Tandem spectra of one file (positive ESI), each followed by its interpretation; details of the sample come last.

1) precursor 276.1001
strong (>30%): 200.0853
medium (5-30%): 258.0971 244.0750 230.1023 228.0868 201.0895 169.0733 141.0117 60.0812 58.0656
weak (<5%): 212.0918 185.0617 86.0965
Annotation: Mass differences fit CH4O to 244.0750. Low-mass fragments fit 60.0812 C3H10N+, 58.0656 C3H8N+. No confident formula. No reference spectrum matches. RT = 0.4 min

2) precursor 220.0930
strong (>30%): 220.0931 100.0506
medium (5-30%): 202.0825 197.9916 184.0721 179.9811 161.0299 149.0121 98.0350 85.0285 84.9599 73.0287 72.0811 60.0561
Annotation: Mass differences fit H2O to 202.0825, 2 H2O to 184.0721. Fragment formulas: 202.0825 C7H12N3O4+, 184.0721 C7H10N3O3+, 100.0506 C3H6N3O+, 98.0350 C3H4N3O+. Best ion formula, uncertain: C7H14N3O5+. Confidence 0.59. RT = 0.3 min.
Possible structures for C7H13N3O5 [M+H]+ (probability): 1D-1-guanidino-1-deoxy-3-dehydro-scyllo-inositol, N=C(N)NC1C(O)C(=O)C(O)C(O)C1O, p=0.38; something else, p=0.62

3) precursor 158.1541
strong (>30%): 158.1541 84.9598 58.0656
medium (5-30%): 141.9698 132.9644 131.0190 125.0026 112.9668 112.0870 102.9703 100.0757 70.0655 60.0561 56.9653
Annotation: Assigned ions: 100.0757 C5H10NO+, 58.0656 C3H8N+. Best ion formula, uncertain: C9H20NO+. RT = 0.4 min

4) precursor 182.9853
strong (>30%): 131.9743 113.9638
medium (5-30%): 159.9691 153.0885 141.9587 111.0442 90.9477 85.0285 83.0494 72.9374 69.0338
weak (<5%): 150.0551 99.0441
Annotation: Reads as inorganic or metal-containing ion. Confidence 0.80. RT = 0.5 min

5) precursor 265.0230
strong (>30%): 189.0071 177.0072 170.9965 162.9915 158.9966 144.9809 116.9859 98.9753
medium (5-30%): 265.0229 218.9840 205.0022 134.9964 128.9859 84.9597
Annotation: Probably not a sample metabolite as such: calcium adduct ion, CaC7H13O8+. Confidence 0.92. RT = 0.3 min

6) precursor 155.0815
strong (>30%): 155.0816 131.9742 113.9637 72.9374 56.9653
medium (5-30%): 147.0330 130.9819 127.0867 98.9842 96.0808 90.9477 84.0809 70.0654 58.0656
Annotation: Mass differences fit CO to 127.0867. Assigned ions: 96.0808 C6H10N+, 84.0809 C5H10N+, 70.0654 C4H8N+. C7H11N2O2+; most likely C7H10N2O2 as [M+H]+. No structure assigned. Some main peaks are unassigned, so the spectrum may be mixed. RT = 0.4 min

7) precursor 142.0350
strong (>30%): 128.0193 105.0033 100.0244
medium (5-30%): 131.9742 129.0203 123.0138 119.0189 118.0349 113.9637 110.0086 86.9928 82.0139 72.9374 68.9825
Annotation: Probably not a sample metabolite as such: magnesium adduct ion, MgC4H8NO3+. Confidence 0.70. RT = 0.3 min

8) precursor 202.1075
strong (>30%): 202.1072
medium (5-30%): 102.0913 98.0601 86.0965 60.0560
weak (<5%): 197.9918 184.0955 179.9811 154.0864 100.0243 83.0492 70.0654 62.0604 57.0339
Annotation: Mass differences fit C5H8O4 to 70.0654. C9H16NO4+; most likely C9H15NO4 as [M+H]+. No structure assigned. Confidence 0.77. RT = 0.4 min

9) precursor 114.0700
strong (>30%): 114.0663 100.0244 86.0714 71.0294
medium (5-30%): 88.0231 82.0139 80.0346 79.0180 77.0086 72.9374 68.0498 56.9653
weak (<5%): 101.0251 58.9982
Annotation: No confident formula. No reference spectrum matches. RT = 0.3 min

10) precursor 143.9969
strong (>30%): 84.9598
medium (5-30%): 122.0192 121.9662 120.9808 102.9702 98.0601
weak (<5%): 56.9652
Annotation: Reads as inorganic or metal-containing ion. Confidence 0.80. RT = 0.4 min

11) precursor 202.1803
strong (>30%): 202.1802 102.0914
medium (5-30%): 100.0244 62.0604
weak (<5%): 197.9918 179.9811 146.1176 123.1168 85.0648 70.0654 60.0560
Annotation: C11H24NO2+; most likely C11H23NO2 as [M+H]+. No structure assigned. A better scan would help confirm this. Confidence 0.77. RT = 0.3 min.
Possible structures for C11H23NO2 [M+H]+ (probability): 4-Hydroxy-1-(2-hydroxyethyl)-2,2,6,6-tetramethylpiperidine, CC1(C)CC(O)CC(C)(C)N1CCO, p=0.16; something else, p=0.84

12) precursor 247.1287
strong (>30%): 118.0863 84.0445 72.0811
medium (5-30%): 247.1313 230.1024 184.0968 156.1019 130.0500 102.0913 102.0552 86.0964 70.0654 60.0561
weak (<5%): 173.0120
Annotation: Mass differences fit NH3 to 230.1024, C5H7NO3 to 118.0863. Fragments: 230.1024 C10H16NO5+, 184.0968 C9H14NO3+, 130.0500 C5H8NO3+, 118.0863 C5H12NO2+, 84.0445 C4H6NO+, 72.0811 C4H10N+. [M+H]+ of C10H18N2O5; best candidate, uncertain: gamma-glutamylvaline, CC(C)C(NC(=O)CCC(N)C(=O)O)C(=O)O. Confidence 0.69. RT = 0.4 min.
Possible structures for C10H18N2O5 [M+H]+ (probability): gamma-glutamylvaline, CC(C)C(NC(=O)CCC(N)C(=O)O)C(=O)O, p=0.69; 2-amino-5-[[(1S)-1-carboxybutyl]amino]-5-oxopentanoic acid, CCCC(NC(=O)CCC(N)C(=O)O)C(=O)O, p=0.04; something else, p=0.27

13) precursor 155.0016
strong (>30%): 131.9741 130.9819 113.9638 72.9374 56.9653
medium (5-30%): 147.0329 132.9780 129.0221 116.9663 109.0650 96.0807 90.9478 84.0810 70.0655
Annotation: Probably not a sample metabolite as such: iron adduct ion, FeC3H7N4+. Confidence 0.86. RT = 0.5 min

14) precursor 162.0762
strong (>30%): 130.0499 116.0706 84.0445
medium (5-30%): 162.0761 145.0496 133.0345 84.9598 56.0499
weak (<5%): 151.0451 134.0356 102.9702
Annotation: Mass differences fit NH3 to 145.0496, CH4O to 130.0499, CH2O2 to 116.0706. Main product ions: 116.0706 C5H10NO2+, 84.0445 C4H6NO+. Likely Glutamic acid gamma methyl ester, COC(=O)CCC(N)C(=O)O (C6H11NO4, [M+H]+). Class: Carboxylic acids and derivatives. Confidence 0.84. RT = 0.3 min.
Possible structures for C6H11NO4 [M+H]+ (probability): Glutamic acid gamma methyl ester, COC(=O)CCC(N)C(=O)O, p=0.84; something else, p=0.16

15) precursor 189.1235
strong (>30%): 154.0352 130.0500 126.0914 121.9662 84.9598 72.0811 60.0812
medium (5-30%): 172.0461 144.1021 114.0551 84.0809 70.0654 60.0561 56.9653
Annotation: Mass differences fit CH3NO to 144.1021, C3H9N to 130.0500, C5H7NO3 to 60.0812. Assigned ions: 144.1021 C7H14NO2+, 130.0500 C5H8NO3+, 126.0914 C7H12NO+, 114.0551 C5H8NO2+, 72.0811 C4H10N+, 60.0812 C3H10N+. C8H17N2O3+; most likely C8H16N2O3 as [M+H]+. No structure assigned. Confidence 0.82. RT = 0.3 min.
Possible structures for C8H16N2O3 [M+H]+ (probability): Val-L-Ala, CC(NC(=O)C(N)C(C)C)C(=O)O, p=0.10; Ala-Val, CC(N)C(=O)NC(C(=O)O)C(C)C, p=0.04; 2-acetamido-3-[ethyl(methyl)amino]propanoic acid, CCN(C)CC(NC(C)=O)C(=O)O, p=0.03; something else, p=0.83

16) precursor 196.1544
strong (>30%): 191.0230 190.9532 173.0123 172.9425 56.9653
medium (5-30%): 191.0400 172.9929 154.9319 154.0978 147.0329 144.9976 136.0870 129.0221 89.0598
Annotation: Best ion formula, uncertain: C8H22NO4+. Some main peaks are unassigned, so the spectrum may be mixed. RT = 0.4 min

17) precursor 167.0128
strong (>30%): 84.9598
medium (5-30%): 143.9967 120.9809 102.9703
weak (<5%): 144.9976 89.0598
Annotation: Reads as inorganic or metal-containing ion. Confidence 0.80. RT = 0.4 min

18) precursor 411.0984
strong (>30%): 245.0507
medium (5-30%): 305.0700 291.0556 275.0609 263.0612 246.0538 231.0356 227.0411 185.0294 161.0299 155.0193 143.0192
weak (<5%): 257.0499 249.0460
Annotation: Mass differences fit C6H12O6 to 231.0356. Candidate ion formulas, none certain: C12H19N4O12+, score 0.11. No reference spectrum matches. RT = 0.3 min

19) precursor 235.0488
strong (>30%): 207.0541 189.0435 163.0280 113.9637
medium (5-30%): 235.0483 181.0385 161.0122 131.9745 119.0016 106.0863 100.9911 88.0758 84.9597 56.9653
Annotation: Reads as metal adduct ion. Confidence 0.59. RT = 0.4 min

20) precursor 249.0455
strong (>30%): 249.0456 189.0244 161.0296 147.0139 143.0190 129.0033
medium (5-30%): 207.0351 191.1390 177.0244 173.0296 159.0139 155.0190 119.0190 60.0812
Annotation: Mass differences fit C2H4O2 to 189.0244. No confident formula. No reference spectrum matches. RT = 0.3 min

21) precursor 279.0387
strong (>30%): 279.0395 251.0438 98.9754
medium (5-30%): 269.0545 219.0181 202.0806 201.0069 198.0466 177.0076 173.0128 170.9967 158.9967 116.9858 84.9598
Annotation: Probably not a sample metabolite as such: calcium adduct ion, CaC8H15O8+. Confidence 0.87. RT = 0.3 min

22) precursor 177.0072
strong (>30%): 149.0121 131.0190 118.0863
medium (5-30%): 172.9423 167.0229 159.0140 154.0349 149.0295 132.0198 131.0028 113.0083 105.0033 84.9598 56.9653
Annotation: Probably not a sample metabolite as such: calcium adduct ion, CaC4H9O5+. A better scan would help confirm this. Confidence 0.83. RT = 0.3 min

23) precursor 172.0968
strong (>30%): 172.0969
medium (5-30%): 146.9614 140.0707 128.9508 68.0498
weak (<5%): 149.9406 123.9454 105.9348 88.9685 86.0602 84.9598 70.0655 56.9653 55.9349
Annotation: Mass differences fit CH4O to 140.0707. Fragment formulas: 140.0707 C7H10NO2+, 86.0602 C4H8NO+, 68.0498 C4H6N+. Best ion formula, uncertain: C8H14NO3+. RT = 0.4 min

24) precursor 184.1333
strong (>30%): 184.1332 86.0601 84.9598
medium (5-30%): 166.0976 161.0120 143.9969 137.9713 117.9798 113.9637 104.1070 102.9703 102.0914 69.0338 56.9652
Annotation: Main product ions: 104.1070 C5H14NO+, 86.0601 C4H8NO+, 69.0338 C4H5O+. Best ion formula, uncertain: C10H18NO2+. RT = 0.4 min

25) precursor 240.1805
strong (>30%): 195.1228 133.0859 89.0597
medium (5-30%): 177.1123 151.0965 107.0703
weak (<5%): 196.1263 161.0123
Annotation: Mass differences fit C2H7N to 195.1228. Peaks explained: 195.1228 C8H19O5+, 177.1123 C8H17O4+, 89.0597 C4H9O2+. Likely 3,6,9,12-Tetraoxatetradecan-1-ol, CCOCCOCCOCCOCCO (C10H22O5, [M+NH4]+). Confidence 0.73. RT = 0.5 min.
Possible structures for C10H22O5 [M+NH4]+ (probability): 3,6,9,12-Tetraoxatetradecan-1-ol, CCOCCOCCOCCOCCO, p=0.73; something else, p=0.27

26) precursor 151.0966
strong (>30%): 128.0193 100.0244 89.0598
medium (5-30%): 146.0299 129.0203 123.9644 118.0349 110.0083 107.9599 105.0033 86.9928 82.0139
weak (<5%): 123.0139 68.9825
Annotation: Ion formula C6H15O4+; adduct and structure open. Some main peaks are unassigned, so the spectrum may be mixed. RT = 0.4 min

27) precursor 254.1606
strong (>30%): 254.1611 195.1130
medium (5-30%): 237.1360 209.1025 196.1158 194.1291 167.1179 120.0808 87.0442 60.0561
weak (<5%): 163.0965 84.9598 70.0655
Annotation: Peaks explained: 195.1130 C10H15N2O2+, 194.1291 C10H16N3O+, 120.0808 C8H10N+. [M+H]+ of C11H19N5O2; a weak lead is Verpacamide A, NC(N)=NCCCC1NC(=O)C2CCCN2C1=O or something close to it. Confidence 0.56. RT = 0.4 min.
Possible structures for C11H19N5O2 [M+H]+ (probability): Verpacamide A, NC(N)=NCCCC1NC(=O)C2CCCN2C1=O, p=0.56; something else, p=0.44

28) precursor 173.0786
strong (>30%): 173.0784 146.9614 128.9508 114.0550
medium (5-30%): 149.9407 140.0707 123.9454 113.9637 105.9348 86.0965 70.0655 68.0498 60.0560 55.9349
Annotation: Low-mass fragments fit 114.0550 C5H8NO2+, 70.0655 C4H8N+, 68.0498 C4H6N+. No confident formula. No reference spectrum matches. RT = 0.4 min

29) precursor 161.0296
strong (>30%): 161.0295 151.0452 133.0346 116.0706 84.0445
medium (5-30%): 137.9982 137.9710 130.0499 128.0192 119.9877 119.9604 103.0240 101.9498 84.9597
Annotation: Mass differences fit CO to 133.0346. No confident formula. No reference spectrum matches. RT = 0.3 min

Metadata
Source given for the study: environmental samples
MS platform: Q Exactive
Study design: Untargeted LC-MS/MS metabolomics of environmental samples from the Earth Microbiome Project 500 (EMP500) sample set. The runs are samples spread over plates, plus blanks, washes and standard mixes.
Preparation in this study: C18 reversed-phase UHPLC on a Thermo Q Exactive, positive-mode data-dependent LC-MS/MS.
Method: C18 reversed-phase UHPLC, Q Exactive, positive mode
Title: EMP 500 Metabolomics
